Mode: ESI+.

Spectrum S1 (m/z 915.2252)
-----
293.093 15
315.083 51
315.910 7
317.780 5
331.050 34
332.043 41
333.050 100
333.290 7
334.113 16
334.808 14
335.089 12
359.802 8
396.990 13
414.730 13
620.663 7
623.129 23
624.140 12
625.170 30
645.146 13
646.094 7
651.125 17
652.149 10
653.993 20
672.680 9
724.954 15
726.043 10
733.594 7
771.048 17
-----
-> Ion formula probably C44H44NaO20+. (p = 0.57). Retention time: 104 s.
Peaks:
- 651.125 C30H28NaO15+
- 652.149 C34H29NaO12+•

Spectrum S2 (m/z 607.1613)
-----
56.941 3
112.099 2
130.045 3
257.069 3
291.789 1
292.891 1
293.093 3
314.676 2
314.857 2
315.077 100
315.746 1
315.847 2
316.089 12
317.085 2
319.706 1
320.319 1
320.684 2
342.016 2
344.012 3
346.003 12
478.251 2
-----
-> Ion formula probably C28H31O15+. (p = 0.68). Retention time: 129 s.

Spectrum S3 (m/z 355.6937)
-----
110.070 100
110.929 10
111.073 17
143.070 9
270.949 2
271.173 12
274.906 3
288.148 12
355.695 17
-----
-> Small ions: 143.070 C7H11O3+, 110.070 C5H8N3+. Commonly read as 110.070 (histidine immonium), though other structures fit. Retention time: 215 s.

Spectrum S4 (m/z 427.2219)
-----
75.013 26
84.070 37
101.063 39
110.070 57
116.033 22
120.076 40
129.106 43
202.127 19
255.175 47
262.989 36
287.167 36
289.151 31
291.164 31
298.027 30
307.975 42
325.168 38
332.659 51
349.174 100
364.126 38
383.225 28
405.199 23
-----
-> Small ions: 116.033 C4H6NO3+, 110.070 C5H8N3+. Commonly read as 110.070 (histidine immonium), though other structures fit. Retention time: 348 s.

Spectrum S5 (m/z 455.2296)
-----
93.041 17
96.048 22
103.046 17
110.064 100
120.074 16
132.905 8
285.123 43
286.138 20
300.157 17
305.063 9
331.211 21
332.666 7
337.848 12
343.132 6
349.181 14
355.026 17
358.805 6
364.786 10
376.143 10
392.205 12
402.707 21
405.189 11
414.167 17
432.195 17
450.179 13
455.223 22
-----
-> Ion formula probably C17H35N4O10+. Some main peaks are unassigned, so the spectrum may be mixed. Retention time: 359 s.

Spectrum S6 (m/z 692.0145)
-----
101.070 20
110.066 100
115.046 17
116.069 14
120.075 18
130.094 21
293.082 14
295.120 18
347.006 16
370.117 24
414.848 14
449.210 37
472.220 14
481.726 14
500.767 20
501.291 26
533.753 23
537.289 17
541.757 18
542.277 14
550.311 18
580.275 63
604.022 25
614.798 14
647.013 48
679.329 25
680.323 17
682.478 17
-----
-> Small ions: 116.069 C5H10NO2+, 101.070 C4H9N2O+. Retention time: 399 s.

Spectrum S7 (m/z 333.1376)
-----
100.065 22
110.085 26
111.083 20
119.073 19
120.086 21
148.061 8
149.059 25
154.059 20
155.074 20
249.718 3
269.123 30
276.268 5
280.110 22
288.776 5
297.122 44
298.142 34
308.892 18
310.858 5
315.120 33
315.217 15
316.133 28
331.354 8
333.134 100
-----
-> Mass differences fit CH2O2 + H2O to 269.123. Small ions: 154.059 C6H8N3O2+. Retention time: 415 s.

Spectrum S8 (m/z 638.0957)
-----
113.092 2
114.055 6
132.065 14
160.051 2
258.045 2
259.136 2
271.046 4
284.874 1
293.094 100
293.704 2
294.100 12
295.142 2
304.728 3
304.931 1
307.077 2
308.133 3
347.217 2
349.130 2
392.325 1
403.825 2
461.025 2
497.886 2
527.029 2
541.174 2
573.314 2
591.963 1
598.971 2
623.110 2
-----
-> Small ions: 132.065 C5H10NO3+, 114.055 C5H8NO2+. Formula candidates: C26H24NO18+ (score 0.24, explains 70%). Retention time: 433 s.

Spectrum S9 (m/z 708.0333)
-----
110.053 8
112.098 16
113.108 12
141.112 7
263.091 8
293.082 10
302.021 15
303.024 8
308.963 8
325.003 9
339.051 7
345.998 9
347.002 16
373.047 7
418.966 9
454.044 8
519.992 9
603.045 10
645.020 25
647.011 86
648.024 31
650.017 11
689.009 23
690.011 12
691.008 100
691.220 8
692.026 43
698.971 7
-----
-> Mass differences fit NH3 to 691.008. Small ions: 141.112 C6H13N4+. Retention time: 454 s.

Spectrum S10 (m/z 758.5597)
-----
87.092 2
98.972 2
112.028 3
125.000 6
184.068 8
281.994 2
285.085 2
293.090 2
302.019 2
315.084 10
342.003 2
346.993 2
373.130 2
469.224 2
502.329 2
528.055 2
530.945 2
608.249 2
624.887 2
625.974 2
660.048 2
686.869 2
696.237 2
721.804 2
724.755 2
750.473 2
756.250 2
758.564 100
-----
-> Ion formula probably C42H81NO8P+. This scan alone may not settle the call. Retention time: 460 s.

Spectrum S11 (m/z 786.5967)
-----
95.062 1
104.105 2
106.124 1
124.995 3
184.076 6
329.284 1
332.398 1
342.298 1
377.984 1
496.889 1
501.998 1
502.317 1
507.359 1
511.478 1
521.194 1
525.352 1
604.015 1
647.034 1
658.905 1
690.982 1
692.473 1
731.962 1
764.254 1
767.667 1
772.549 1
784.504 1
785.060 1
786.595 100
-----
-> Ion formula probably C44H85NO8P+. Retention time: 514 s.

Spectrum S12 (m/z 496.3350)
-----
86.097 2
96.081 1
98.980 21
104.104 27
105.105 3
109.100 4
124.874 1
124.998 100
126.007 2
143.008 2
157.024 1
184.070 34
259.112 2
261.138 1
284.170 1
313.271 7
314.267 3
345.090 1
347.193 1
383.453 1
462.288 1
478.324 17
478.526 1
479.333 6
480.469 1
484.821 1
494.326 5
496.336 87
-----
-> The ion is C24H51NO7P+. Some main peaks are unassigned, so the spectrum may be mixed. Retention time: 577 s.

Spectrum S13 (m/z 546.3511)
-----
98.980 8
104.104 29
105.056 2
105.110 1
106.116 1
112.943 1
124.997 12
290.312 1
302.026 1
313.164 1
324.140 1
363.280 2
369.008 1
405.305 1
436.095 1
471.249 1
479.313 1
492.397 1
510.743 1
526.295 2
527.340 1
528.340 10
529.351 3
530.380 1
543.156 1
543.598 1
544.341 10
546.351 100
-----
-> The ion is C28H53NO7P+. Retention time: 581 s.

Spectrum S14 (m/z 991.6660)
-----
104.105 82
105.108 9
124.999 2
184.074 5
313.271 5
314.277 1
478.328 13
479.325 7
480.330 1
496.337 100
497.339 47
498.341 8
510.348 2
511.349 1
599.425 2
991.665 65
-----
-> Ion formula probably C48H101N2O14P2+. Class: Glycerophospholipids. (p = 0.82). Retention time: 586 s.
Peaks:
- 184.074 C12H10NO+
- 313.271 C19H37O3+
- 991.665 precursor

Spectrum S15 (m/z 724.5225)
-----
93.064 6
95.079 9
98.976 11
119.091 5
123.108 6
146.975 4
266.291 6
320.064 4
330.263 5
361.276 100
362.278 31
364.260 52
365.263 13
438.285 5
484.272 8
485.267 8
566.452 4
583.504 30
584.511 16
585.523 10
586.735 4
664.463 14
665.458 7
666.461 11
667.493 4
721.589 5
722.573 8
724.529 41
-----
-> C41H75NO7P+; most likely C41H74NO7P as [M+H]+. No structure assigned. Class: Glycerophospholipids. (p = 0.89). Retention time: 624 s.
Peaks:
- 330.263 C18H36NO4+
- 361.276 C26H35N+•
- 566.452 C30H65NO6P+
- 583.504 C39H67O3+
- 584.511 C35H71NO3P+
- 585.523 C39H69O3+
- 664.463 C38H67NO6P+ (C3H8O lost)
- 666.461 C38H67O7P+•
- 724.529 precursor

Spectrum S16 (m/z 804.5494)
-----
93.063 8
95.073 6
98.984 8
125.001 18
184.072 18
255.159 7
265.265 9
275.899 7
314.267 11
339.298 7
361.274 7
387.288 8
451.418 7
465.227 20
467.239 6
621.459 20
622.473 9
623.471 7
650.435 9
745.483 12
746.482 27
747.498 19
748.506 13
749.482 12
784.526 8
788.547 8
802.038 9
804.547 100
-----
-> Ion formula probably C46H79NO8P+. (p = 0.62). Retention time: 645 s.
Peaks:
- 98.984 H4O4P+
- 184.072 C5H15NO4P+
- 255.159 C14H23O4+
- 314.267 C18H36NO3+
- 387.288 C25H39O3+
- 465.227 C24H36NO6P+•
- 467.239 C24H38NO6P+•
- 746.482 C43H71O8P+•
- 804.547 precursor

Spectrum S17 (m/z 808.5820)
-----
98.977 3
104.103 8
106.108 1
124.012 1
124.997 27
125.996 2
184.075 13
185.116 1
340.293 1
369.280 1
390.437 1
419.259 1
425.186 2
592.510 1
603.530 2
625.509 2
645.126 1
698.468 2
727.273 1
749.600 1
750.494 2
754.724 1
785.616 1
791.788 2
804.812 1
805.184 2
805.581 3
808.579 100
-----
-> Ion formula probably C46H83NO8P+. This scan alone may not settle the call. Retention time: 649 s.

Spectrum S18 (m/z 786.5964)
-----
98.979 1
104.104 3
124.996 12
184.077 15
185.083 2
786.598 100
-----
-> The ion is C44H85NO8P+. Retention time: 663 s.

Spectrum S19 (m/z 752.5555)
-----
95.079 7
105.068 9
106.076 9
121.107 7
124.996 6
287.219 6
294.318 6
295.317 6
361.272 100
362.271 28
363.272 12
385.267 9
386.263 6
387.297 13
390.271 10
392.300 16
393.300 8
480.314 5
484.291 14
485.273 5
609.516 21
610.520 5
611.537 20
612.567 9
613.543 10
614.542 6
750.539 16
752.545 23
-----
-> Ion formula probably C43H79NO7P+. Class: Glycerophospholipids. (p = 0.75). Retention time: 671 s.
Peaks:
- 287.219 C16H31O4+
- 361.272 C23H37O3+
- 385.267 C18H42O6P+
- 386.263 C17H41NO6P+
- 484.291 C26H45O6P+•
- 611.537 C41H71O3+
- 612.567 C41H74NO2+

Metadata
Source: Homo sapiens
Mass spectrometer: micrOTOF-Q II
Study design: Cells infected with SARS-CoV-2 are studied by metabolomics and lipidomics using HPLC-MS to find biomarkers of the inflammatory condition.
Dataset: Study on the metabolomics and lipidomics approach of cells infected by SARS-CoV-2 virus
Tags: mass spectrometry, metabolomics, lipidomics, SARS-CoV-2
Repository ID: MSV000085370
